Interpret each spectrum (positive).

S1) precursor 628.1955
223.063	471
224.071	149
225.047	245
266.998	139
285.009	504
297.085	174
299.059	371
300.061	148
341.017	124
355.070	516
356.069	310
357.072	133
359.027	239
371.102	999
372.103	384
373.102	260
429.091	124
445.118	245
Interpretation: Reads as siloxane background ion. RT = 10.8 min

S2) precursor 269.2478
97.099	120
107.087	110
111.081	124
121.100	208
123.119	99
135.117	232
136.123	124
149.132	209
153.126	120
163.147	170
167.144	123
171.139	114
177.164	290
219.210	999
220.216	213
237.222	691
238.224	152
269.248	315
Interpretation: Ion formula C17H33O2+; adduct and structure open. Class: Fatty Acyls. RT = 10.8 min.
Peaks: 97.099 C7H13+; 107.087 C8H11+; 111.081 C7H11O+; 121.100 C9H13+; 135.117 C10H15+; 153.126 C10H17O+; 167.144 C11H19O+; 171.139 C10H19O2+; 219.210 C16H27+; 237.222 C16H29O+; 269.248 C17H33O2+ precursor

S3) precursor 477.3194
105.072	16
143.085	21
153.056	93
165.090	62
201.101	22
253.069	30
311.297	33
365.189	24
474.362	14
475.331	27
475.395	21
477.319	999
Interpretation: C26H46NaO6+; most likely C26H46O6 as [M+Na]+. No structure assigned. A better scan would help confirm this. RT = 11.1 min.
Peaks: 105.072 C8H9+; 153.056 C8H9O3+; 311.297 C20H39O2+; 477.319 C26H46NaO6+ precursor

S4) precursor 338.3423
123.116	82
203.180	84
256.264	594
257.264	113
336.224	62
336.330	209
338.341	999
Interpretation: [M+H]+ of C22H43NO; a weak lead is N-cyclohexylhexadecanamide, CCCCCCCCCCCCCCCC(=O)NC1CCCCC1 or something close to it. RT = 11.1 min.
Structure candidates for C22H43NO [M+H]+, most likely first: N-cyclohexylhexadecanamide, CCCCCCCCCCCCCCCC(=O)NC1CCCCC1, p=0.70; not listed, p=0.30
Peaks: 123.116 C9H15+; 256.264 C16H34NO+; 338.341 C22H44NO+ precursor

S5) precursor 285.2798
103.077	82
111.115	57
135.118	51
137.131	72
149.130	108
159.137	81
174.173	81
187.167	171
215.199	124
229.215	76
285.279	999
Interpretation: Ion formula probably C18H37O2+. RT = 11.2 min.
Structure candidates for C18H36O2 [M+H]+, most likely first: 12,15-dimethylhexadecanoic acid, CC(C)CCC(C)CCCCCCCCCCC(=O)O, p=0.12; Butyl myristate, CCCCCCCCCCCCCC(=O)OCCCC, p=0.05; not listed, p=0.83
Peaks: 103.077 C5H11O2+; 135.118 C10H15+; 137.131 C10H17+; 159.137 C9H19O2+; 215.199 C13H27O2+; 229.215 C14H29O2+; 285.279 C18H37O2+ precursor

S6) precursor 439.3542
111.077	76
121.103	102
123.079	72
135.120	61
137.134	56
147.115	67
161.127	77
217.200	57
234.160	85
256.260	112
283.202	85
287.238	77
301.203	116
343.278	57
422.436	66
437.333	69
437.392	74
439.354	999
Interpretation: Ion formula probably C30H47O2+. A better scan would help confirm this. RT = 11.2 min

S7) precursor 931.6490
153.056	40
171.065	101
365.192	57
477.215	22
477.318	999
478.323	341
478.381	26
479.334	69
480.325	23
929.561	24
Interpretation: C52H92NaO12+; most likely C26H46O6 as [2M+Na]+. No structure assigned. This ion alone may not settle the call. RT = 11.2 min

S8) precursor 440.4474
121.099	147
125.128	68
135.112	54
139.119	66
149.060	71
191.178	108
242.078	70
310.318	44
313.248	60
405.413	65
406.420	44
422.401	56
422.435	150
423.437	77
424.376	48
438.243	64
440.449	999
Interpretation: Ion formula probably C28H58NO2+. RT = 11.3 min

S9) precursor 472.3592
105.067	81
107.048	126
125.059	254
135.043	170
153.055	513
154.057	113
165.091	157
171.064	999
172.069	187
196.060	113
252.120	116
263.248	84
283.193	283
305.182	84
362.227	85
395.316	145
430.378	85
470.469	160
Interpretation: C26H50NO6+; most likely C26H46O6 as [M+NH4]+. No structure assigned. RT = 11.3 min.
Peaks: 107.048 C7H7O+; 125.059 C7H9O2+; 135.043 C8H7O2+; 153.055 C8H9O3+; 165.091 C10H13O2+; 171.064 C8H11O4+; 196.060 C9H10NO4+; 252.120 C13H18NO4+; 283.193 C16H27O4+; 395.316 C24H43O4+

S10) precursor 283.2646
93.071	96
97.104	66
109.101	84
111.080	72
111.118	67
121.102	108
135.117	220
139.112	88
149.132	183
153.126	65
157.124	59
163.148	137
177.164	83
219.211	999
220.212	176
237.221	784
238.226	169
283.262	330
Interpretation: C18H35O2+; most likely C18H34O2 as [M+H]+. No structure assigned. Class: Fatty Acyls. RT = 11.3 min.
Peaks: 93.071 C7H9+; 109.101 C8H13+; 111.080 C7H11O+; 111.118 C8H15+; 121.102 C9H13+; 135.117 C10H15+; 139.112 C9H15O+; 149.132 C11H17+; 153.126 C10H17O+; 157.124 C9H17O2+; 219.211 C16H27+; 237.221 C16H29O+; 283.262 C18H35O2+ precursor

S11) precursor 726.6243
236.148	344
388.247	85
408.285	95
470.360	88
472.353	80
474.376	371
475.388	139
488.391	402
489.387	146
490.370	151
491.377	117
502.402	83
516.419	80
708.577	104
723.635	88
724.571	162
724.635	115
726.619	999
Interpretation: Ion formula probably C43H84NO7+. RT = 11.3 min.
Peaks: 236.148 C10H22NO5+; 474.376 C26H52NO6+; 488.391 C27H54NO6+; 490.370 C26H52NO7+; 726.619 C43H84NO7+ precursor

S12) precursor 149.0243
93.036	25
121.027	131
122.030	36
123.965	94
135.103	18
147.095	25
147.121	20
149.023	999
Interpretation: Ion formula C8H5O3+; adduct and structure open. May be an in-source fragment. RT = 11.3 min

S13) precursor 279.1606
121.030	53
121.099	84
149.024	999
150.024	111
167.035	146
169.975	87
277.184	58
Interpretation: [M+H]+ of C16H22O4; a weak lead is Dibutyl phthalate, CCCCOC(=O)c1ccccc1C(=O)OCCCC or something close to it. Class: Benzene and substituted derivatives. RT = 11.4 min.
Structure candidates for C16H22O4 [M+H]+, most likely first: Dibutyl phthalate, CCCCOC(=O)c1ccccc1C(=O)OCCCC, p=0.51; Diisobutyl phthalate, CC(C)COC(=O)c1ccccc1C(=O)OCC(C)C, p=0.15; MEHP, CCCCC(CC)COC(=O)c1ccccc1C(=O)O, p=0.03; not listed, p=0.31
Peaks: 121.030 C7H5O2+; 149.024 C8H5O3+; 167.035 C8H7O4+

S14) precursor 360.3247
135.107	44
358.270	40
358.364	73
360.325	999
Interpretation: Ion formula C22H43NNaO+; adduct and structure open. This ion alone may not settle the call. RT = 11.5 min

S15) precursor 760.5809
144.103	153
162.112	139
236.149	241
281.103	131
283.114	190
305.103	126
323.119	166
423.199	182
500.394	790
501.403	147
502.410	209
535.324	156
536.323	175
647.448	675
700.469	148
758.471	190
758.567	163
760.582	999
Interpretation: Ion formula probably C44H80NaO8+. The selected precursor is its M+1 isotope peak. RT = 11.6 min

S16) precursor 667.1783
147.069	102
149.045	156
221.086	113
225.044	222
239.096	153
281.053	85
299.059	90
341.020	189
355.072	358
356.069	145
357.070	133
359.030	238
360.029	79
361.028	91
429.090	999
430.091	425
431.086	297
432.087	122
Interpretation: Reads as siloxane background ion. RT = 11.7 min

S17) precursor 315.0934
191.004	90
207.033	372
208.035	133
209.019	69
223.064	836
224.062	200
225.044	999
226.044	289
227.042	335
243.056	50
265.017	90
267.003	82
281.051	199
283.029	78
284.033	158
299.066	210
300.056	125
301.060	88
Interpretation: Reads as siloxane background ion. RT = 11.8 min

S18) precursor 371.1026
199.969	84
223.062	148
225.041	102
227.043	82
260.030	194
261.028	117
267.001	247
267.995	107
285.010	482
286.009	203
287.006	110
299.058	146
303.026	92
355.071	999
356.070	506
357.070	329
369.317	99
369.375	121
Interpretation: Reads as siloxane background ion. RT = 11.8 min

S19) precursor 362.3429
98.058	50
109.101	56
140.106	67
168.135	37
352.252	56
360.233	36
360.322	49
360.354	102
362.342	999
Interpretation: Ion formula probably C24H44NO+. RT = 11.9 min

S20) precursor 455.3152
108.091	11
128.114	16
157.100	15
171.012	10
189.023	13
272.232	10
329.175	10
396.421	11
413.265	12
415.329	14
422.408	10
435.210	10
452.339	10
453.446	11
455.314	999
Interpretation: Ion formula probably C27H44NaO4+. This ion alone may not settle the call. RT = 12.1 min

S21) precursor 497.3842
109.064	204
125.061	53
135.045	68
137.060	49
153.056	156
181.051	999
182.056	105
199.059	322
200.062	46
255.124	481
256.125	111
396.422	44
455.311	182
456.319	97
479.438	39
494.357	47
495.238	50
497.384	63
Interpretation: C29H53O6+; most likely C29H52O6 as [M+H]+. No structure assigned. A better scan would help confirm this. RT = 12.2 min.
Peaks: 109.064 C7H9O+; 125.061 C7H9O2+; 135.045 C8H7O2+; 137.060 C8H9O2+; 153.056 C8H9O3+; 181.051 C9H9O4+; 199.059 C9H11O5+; 255.124 C13H19O5+; 497.384 C29H53O6+ precursor

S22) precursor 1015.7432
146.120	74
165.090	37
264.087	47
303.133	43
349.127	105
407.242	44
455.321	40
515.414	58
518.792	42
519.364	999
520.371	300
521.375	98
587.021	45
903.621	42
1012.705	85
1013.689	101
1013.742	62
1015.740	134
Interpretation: Ion formula probably C58H104NaO12+. RT = 12.2 min.
Peaks: 515.414 C33H55O4+; 903.621 C50H88NaO12+; 1015.740 C58H104NaO12+ precursor

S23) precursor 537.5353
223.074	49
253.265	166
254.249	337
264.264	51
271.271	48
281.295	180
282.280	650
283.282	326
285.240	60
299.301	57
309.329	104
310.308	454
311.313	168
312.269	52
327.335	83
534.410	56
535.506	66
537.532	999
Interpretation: Ion formula probably C34H69N2O2+. RT = 12.7 min.
Structure candidates for C34H68N2O2 [M+H]+, most likely first: N-[2-(hexadecanoylamino)ethyl]hexadecanamide, CCCCCCCCCCCCCCCC(=O)NCCNC(=O)CCCCCCCCCCCCCCC, p=0.21; N-[4-(tetradecanoylamino)butyl]hexadecanamide, CCCCCCCCCCCCCCCC(=O)NCCCCNC(=O)CCCCCCCCCCCCC, p=0.07; 2-hexyl-N-[2-(2-hexyldecanoylamino)ethyl]decanamide, CCCCCCCCC(CCCCCC)C(=O)NCCNC(=O)C(CCCCCC)CCCCCCCC, p=0.06; not listed, p=0.66
Peaks: 253.265 C16H33N2+; 254.249 C16H32NO+; 281.295 C18H37N2+; 282.280 C18H36NO+; 309.329 C20H41N2+; 310.308 C20H40NO+; 327.335 C20H43N2O+; 537.532 C34H69N2O2+ precursor

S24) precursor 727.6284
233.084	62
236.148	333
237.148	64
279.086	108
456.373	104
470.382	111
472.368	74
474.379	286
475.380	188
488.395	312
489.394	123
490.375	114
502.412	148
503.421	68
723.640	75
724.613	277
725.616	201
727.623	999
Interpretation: Ion formula probably C43H84NO7+. RT = 12.8 min

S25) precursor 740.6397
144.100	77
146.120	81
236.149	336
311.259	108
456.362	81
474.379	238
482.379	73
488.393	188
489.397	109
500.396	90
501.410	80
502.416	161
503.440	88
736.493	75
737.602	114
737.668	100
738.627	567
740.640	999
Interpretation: Ion formula probably C44H86NO7+. RT = 12.8 min.
Peaks: 236.149 C10H22NO5+; 311.259 C19H35O3+; 474.379 C26H52NO6+; 482.379 C28H52NO5+; 488.393 C27H54NO6+; 500.396 C28H54NO6+; 501.410 C29H57O6+; 502.416 C28H56NO6+; 740.640 C44H86NO7+ precursor

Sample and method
Sample origin: Cyanobacteria
Acquired on: maXis
Preparation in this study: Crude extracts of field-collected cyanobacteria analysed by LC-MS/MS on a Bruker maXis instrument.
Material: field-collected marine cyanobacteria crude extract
Method: maXis LC-MS/MS
Project: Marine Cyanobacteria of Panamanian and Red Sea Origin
Tags: cyanobacteria
Accession: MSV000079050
